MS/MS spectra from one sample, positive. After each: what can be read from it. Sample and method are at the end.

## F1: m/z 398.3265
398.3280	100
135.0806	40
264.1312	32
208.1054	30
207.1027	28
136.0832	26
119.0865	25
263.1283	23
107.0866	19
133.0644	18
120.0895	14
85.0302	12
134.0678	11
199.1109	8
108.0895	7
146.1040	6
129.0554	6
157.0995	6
Best ion formula, uncertain: C23H44NO4+. tR 1.2 min.

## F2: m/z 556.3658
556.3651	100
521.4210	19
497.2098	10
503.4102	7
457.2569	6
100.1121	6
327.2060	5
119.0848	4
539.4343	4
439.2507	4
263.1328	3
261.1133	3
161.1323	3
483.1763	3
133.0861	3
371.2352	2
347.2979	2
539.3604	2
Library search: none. No confident formula. Low-mass fragments fit 161.1323 C12H17+, 119.0848 C9H11+, 100.1121 C6H14N+. tR 1.0 min.

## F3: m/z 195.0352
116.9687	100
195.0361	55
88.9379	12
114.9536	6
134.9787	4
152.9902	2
Likely inorganic or metal-containing ion. tR 1.2 min.

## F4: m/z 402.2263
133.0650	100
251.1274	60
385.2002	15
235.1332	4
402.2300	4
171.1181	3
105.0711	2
Best ion formula, uncertain: C23H32NO5+. tR 1.0 min.
Peak assignments: 402.2300 = precursor; 385.2002 = C23H29O5+; 251.1274 = C14H19O4+; 133.0650 = C9H9O+

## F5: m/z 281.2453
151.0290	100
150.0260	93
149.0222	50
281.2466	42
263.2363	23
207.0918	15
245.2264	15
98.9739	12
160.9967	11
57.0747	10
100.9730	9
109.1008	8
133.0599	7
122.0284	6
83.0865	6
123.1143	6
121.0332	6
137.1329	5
Best ion formula, uncertain: C18H33O2+. This scan alone may not settle the call. Some main peaks are unassigned, so the spectrum may be mixed. tR 1.2 min.

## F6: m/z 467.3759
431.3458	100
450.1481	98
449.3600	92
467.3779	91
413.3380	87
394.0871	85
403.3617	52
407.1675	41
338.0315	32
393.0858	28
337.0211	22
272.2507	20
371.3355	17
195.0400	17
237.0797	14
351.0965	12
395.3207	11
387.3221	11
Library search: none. No confident formula. Losses from the precursor: CH2O2 + H2O to 403.3617. tR 1.0 min.

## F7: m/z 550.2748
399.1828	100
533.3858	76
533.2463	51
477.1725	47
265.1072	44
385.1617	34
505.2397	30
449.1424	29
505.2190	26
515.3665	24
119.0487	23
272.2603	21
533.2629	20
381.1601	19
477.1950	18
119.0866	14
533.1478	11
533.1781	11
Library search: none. No confident formula. Losses from the precursor: C2H7N to 505.2190. tR 1.1 min.

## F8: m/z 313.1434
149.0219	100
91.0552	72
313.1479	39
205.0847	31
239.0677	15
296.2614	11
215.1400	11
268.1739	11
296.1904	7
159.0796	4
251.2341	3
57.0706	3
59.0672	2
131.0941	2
Ion formula C19H21O4+; adduct and structure open. This scan alone may not settle the call. tR 1.2 min.

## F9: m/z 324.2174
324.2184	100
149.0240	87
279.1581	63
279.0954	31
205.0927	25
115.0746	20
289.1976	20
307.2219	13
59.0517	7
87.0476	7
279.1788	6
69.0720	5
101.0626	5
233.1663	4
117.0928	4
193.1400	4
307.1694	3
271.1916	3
Likely Dipentyl phthalate, CCCCCOC(=O)c1ccccc1C(=O)OCCCCC or a close isomer (C18H26O4, [M+NH4]+). Class: Benzene and substituted derivatives. tR 1.2 min.
Structure candidates, most likely first: Dipentyl phthalate, CCCCCOC(=O)c1ccccc1C(=O)OCCCCC as [M+NH4]+ (38%); CCCCCC(O)C=CCN(C)CC(O)c1ccc(O)c(O)c1 as [M+H]+ (8%); not listed (54%)
Peak assignments: 324.2184 = precursor; 279.1581 = C16H23O4+; 149.0240 = C8H5O3+; 115.0746 = C6H11O2+

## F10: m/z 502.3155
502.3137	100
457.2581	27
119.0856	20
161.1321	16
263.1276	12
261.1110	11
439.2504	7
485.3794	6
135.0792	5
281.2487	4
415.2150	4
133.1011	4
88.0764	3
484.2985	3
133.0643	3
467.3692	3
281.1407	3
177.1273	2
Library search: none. Ranked ion formulas (unconfirmed): C29H44NO6+, score 0.64. Assuming C29H44NO6+: peaks explained: 457.2581 C27H37O6+, 439.2504 C27H35O5+, 281.2487 C18H33O2+, 263.1276 C15H19O4+, 261.1110 C15H17O4+, 177.1273 C12H17O+, 161.1321 C12H17+, 133.1011 C10H13+, 133.0643 C9H9O+, 119.0856 C9H11+. Losses from the precursor: C2H7N to 457.2581. tR 1.0 min.

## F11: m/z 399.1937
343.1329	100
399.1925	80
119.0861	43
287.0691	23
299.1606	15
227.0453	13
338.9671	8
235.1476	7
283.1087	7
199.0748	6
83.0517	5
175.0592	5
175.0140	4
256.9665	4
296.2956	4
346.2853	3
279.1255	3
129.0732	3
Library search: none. Ranked ion formulas (unconfirmed): C19H31N2O5S+, score 0.13. Losses from the precursor: C4H8 to 343.1329. Low-mass fragments fit 119.0861 C9H11+. tR 1.0 min.

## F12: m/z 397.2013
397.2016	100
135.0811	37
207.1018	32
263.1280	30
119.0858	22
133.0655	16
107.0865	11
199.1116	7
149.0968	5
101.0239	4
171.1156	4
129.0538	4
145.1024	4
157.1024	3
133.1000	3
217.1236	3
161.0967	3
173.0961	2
Best ion formula, uncertain: C24H29O5+. tR 1.2 min.
Structure candidates for C24H30O6 [M+H-H2O]+, most likely first: Dimethyldibenzylidene sorbitol, Cc1ccc(C2OC3COC(c4ccc(C)c(C)c4)OC3C(C(O)CO)O2)cc1C (10%); Cc1cc(C)cc(C2OC3COC(c4cc(C)cc(C)c4)OC3C(C(O)CO)O2)c1 (3%); not listed (87%)
Peak assignments: 397.2016 = precursor; 263.1280 = C15H19O4+; 217.1236 = C14H17O2+; 207.1018 = C12H15O3+; 199.1116 = C14H15O+; 173.0961 = C12H13O+; 161.0967 = C11H13O+; 149.0968 = C10H13O+; 135.0811 = C9H11O+; 133.0655 = C9H9O+; 129.0538 = C6H9O3+; 119.0858 = C9H11+; 107.0865 = C8H11+; 101.0239 = C4H5O3+

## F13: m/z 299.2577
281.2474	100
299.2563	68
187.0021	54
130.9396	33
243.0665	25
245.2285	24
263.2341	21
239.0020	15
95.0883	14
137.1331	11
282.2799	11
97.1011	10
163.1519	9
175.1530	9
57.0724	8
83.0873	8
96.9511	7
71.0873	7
Ion formula C18H35O3+; adduct and structure open. This scan alone may not settle the call. tR 1.1 min.

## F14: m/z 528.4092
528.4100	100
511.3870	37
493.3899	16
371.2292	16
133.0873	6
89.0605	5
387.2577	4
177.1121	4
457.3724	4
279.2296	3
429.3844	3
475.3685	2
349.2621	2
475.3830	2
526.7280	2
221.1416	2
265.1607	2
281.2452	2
Tentatively CCCCCCCCCCOCCOCCOCCOCCOCCOCCOCCOCCO or a related isomer (C26H54O9, [M+NH4]+). Class: Organooxygen compounds. This scan alone may not settle the call. tR 1.1 min.
Structure candidates for C26H54O9 [M+NH4]+, most likely first: CCCCCCCCCCOCCOCCOCCOCCOCCOCCOCCOCCO (51%); CC(C)CCCCCCCOCCOCCOCCOCCOCCOCCOCCOCCO (4%); CCCCCC(CCC)COCCOCCOCCOCCOCCOCCOCCOCCO (3%); not listed (42%)
Peak assignments: 528.4100 = precursor; 511.3870 = C26H55O9+; 371.2292 = C16H35O9+; 177.1121 = C8H17O4+; 89.0605 = C4H9O2+

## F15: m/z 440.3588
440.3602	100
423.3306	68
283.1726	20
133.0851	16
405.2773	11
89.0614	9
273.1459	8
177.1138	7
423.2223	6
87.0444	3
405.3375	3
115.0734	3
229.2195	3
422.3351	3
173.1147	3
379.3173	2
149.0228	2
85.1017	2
Likely formula C22H46O7 ([M+NH4]+, ion C22H50NO7+). This scan alone may not settle the call. tR 1.2 min.
Structure candidates for C22H46O7 [M+NH4]+, most likely first: CCCCCCCCCCOCCOCCOCCOCCOCCOCCO (45%); CC(C)CCCCCCCOCCOCCOCCOCCOCCOCCO (3%); CCCCCC(CCC)COCCOCCOCCOCCOCCOCCO (3%); not listed (49%)
Peak assignments: 440.3602 = precursor; 423.3306 = C22H47O7+; 133.0851 = C6H13O3+; 87.0444 = C4H7O2+

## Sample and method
Method: positive mode
Run type: pooled QC
Project: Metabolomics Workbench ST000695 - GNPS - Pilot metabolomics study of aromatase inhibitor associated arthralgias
